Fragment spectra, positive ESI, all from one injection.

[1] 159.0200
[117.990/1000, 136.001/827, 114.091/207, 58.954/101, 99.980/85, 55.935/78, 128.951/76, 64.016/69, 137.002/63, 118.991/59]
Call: Reads as inorganic or metal-containing ion. This scan alone may not settle the call. tR 28 s.

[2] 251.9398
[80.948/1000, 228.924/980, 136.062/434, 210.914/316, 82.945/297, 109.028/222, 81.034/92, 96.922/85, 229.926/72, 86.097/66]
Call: Reads as inorganic or metal-containing ion. tR 25 s.

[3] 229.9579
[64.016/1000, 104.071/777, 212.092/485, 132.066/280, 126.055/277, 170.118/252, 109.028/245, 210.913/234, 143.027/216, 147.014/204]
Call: Reads as inorganic or metal-containing ion. This scan alone may not settle the call. tR 27 s.

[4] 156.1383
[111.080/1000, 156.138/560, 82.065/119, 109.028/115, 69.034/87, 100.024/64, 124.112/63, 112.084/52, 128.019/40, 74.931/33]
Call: C9H18NO+; most likely C9H17NO as [M+H]+. No structure assigned. tR 27 s.
Peak formulas, by exact mass: m/z 69.034 C4H5O+ loss of C5H13N | m/z 82.065 C5H8N+ loss of C4H10O | m/z 111.080 C7H11O+ loss of C2H7N | m/z 124.112 C8H14N+ loss of CH4O | m/z 156.138 C9H18NO+ precursor

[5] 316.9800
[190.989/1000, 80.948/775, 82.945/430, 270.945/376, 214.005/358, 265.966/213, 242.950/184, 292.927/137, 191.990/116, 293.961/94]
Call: Reads as inorganic or metal-containing ion. tR 26 s.

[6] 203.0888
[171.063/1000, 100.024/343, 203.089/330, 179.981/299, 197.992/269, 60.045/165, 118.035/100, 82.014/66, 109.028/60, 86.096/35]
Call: C7H16NaO5+; most likely C7H16O5 as [M+Na]+. No structure assigned. tR 27 s.

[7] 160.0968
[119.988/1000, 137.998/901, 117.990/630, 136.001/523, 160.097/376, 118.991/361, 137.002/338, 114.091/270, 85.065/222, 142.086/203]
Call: Tentative composition C7H14NO3+. Much of the strong signal is not assigned to this ion. tR 28 s.

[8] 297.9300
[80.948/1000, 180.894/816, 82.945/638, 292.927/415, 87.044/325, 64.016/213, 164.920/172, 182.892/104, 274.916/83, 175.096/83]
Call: Reads as inorganic or metal-containing ion. tR 26 s.

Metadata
Source given for the study: environmental samples
Mass spectrometer: Q Exactive
Preparation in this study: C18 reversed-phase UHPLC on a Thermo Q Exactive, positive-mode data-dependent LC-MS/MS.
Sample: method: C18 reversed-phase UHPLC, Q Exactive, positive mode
Data set: EMP 500 Metabolomics
MassIVE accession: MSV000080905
